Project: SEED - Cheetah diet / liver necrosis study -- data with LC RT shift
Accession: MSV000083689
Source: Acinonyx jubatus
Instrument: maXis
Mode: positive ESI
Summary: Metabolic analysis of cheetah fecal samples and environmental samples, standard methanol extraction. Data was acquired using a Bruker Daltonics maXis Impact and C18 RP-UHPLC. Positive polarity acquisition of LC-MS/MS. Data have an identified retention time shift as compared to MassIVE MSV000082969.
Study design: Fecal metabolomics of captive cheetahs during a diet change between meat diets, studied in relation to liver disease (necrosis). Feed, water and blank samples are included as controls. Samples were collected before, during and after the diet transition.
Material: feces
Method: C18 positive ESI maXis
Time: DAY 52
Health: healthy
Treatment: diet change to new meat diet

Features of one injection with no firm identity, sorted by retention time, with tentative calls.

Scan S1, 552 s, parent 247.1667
strong (>30%): 124.087 [C6H10N3+] 148.087 [C8H10N3+ (loss of C4H9N3)]
medium (5-30%): 107.061 [C6H7N2+] 165.112
Ion formula probably C12H19N6+. Confidence 0.74.

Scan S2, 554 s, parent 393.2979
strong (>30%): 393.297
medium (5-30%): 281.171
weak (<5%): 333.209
Composition C22H42NaO4+; not identified further. A better scan would help confirm this.

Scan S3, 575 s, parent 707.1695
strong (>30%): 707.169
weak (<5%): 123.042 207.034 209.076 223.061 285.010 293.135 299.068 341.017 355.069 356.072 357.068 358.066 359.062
Likely siloxane background ion. A better scan would help confirm this. Confidence 0.93.

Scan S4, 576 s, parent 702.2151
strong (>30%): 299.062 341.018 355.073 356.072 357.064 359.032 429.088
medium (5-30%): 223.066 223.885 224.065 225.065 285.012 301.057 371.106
Likely siloxane background ion. Confidence 0.95.

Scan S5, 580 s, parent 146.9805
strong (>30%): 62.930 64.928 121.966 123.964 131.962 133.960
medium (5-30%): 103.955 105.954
Likely inorganic or metal-containing ion. Confidence 0.80.

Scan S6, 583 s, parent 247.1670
strong (>30%): 124.087 [C6H10N3+]
medium (5-30%): 107.061 [C6H7N2+] 148.087 [C8H10N3+ (loss of C4H9N3)] 165.114 [C8H13N4+ (loss of C4H6N2)]
Ion formula probably C12H19N6+. Confidence 0.74.

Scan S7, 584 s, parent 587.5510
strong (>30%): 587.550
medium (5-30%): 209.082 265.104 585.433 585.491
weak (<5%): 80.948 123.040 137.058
Ion formula probably C36H72N2NaO2+. This ion alone may not settle the call.

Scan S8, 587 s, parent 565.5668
strong (>30%): 282.280 [C18H36NO+] 310.311 [C20H40NO+]
medium (5-30%): 80.948 281.296 [C18H37N2+] 283.284 299.307 [C18H39N2O+] 300.308 309.325 311.314 327.338 [C20H43N2O+] 563.381 565.569 [precursor]
Ion formula probably C36H73N2O2+. This spectrum alone may not be enough to confirm it. Confidence 0.83.
Ranked candidates for C36H72N2O2 [M+H]+: 0.11 N-[2-(hexadecanoylamino)ethyl]octadecanamide, CCCCCCCCCCCCCCCCCC(=O)NCCNC(=O)CCCCCCCCCCCCCCC; 0.05 CCCCCCCCCCCCCCCC(=O)NCCN(CC)C(=O)CCCCCCCCCCCCCCC (in silico); 0.84 none of these

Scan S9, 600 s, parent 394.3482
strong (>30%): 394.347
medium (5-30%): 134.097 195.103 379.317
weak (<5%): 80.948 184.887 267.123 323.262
Composition C28H44N+; not identified further. A better scan would help confirm this.

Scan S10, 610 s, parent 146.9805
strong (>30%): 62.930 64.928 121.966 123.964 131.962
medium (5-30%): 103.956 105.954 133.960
Likely inorganic or metal-containing ion. Confidence 0.80.

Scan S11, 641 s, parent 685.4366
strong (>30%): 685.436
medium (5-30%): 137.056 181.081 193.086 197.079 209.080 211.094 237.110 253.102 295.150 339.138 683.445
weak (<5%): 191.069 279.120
Ion formula probably C42H63NaO4P+. This ion alone may not settle the call.

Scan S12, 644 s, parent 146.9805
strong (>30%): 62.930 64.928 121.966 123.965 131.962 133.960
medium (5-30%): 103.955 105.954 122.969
Likely inorganic or metal-containing ion. Confidence 0.80.

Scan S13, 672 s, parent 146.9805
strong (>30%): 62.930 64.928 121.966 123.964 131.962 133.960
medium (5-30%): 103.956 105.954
Likely inorganic or metal-containing ion. Confidence 0.80.

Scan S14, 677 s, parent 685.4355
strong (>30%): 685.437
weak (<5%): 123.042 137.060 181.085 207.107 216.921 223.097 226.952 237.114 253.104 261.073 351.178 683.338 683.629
Ion formula probably C42H63NaO4P+. A better scan would help confirm this.

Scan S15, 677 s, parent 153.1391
strong (>30%): 153.140 [precursor]
medium (5-30%): 111.092 [C6H11N2+ (loss of C3H6)] 125.108 [C7H13N2+ (loss of C2H4)]
weak (<5%): 112.095
Composition C9H17N2+; not identified further. A better scan would help confirm this. Confidence 0.97.

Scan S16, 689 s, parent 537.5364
strong (>30%): 282.280 [C18H36NO+]
medium (5-30%): 281.295 [C18H37N2+] 283.283 299.306 [C18H39N2O+]
weak (<5%): 300.306
Tentatively N-[2-(hexadecanoylamino)ethyl]hexadecanamide, CCCCCCCCCCCCCCCC(=O)NCCNC(=O)CCCCCCCCCCCCCCC or a related isomer (C34H68N2O2, [M+H]+). Class: Fatty Acyls. Confidence 0.68.
Ranked candidates for C34H68N2O2 [M+H]+: 0.68 N-[2-(hexadecanoylamino)ethyl]hexadecanamide, CCCCCCCCCCCCCCCC(=O)NCCNC(=O)CCCCCCCCCCCCCCC; 0.32 none of these

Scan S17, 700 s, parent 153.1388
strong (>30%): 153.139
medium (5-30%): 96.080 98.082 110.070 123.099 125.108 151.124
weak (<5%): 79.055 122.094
Composition C9H17N2+; not identified further.

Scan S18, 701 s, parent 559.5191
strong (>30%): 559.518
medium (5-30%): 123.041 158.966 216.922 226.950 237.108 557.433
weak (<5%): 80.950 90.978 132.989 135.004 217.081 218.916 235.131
Likely inorganic or metal-containing ion. A better scan would help confirm this. Confidence 0.78.

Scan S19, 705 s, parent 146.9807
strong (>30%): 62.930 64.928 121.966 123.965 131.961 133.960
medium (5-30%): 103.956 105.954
Likely inorganic or metal-containing ion. Confidence 0.80.

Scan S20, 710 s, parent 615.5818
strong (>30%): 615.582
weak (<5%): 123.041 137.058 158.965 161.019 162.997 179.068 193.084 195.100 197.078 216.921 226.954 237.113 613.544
Ion formula probably C38H76N2NaO2+. This ion alone may not settle the call.

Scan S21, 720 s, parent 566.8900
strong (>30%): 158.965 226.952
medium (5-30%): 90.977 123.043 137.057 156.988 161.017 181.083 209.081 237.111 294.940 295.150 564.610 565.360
Likely inorganic or metal-containing ion. Confidence 0.80.

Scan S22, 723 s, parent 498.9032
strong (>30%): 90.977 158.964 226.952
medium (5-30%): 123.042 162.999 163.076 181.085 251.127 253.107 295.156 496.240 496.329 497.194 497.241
Likely inorganic or metal-containing ion. A better scan would help confirm this. Confidence 0.78.

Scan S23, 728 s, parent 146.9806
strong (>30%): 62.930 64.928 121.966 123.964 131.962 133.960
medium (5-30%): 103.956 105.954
Likely inorganic or metal-containing ion. Confidence 0.80.

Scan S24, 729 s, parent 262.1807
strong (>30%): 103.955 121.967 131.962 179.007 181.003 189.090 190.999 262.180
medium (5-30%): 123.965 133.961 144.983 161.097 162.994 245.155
Composition C16H24NO2+; not identified further. A better scan would help confirm this. Some main peaks are unassigned, so the spectrum may be mixed.

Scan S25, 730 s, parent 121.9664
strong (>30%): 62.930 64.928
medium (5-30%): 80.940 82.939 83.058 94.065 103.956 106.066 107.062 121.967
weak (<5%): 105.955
Likely inorganic or metal-containing ion. Confidence 0.80.

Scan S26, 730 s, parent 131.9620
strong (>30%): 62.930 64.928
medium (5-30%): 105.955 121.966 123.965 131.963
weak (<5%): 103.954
Likely inorganic or metal-containing ion. Confidence 0.80.

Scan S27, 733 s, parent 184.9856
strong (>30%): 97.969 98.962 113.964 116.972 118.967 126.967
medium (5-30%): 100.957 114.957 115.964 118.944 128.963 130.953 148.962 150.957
Likely inorganic or metal-containing ion. Confidence 0.80.

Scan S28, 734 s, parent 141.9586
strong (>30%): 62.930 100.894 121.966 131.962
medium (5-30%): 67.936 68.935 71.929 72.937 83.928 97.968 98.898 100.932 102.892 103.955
Likely inorganic or metal-containing ion. Confidence 0.80.

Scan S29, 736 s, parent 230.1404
strong (>30%): 124.088 [C6H10N3+] 148.087 [C8H10N3+ (loss of C4H6N2)] 230.140 [precursor]
medium (5-30%): 84.960 96.939 97.971 100.934 107.061 [C6H7N2+] 114.917 117.934 118.967 145.930 149.081 [C7H9N4+ (loss of C5H7N)] 189.112
Ion formula probably C12H16N5+. Confidence 0.54.
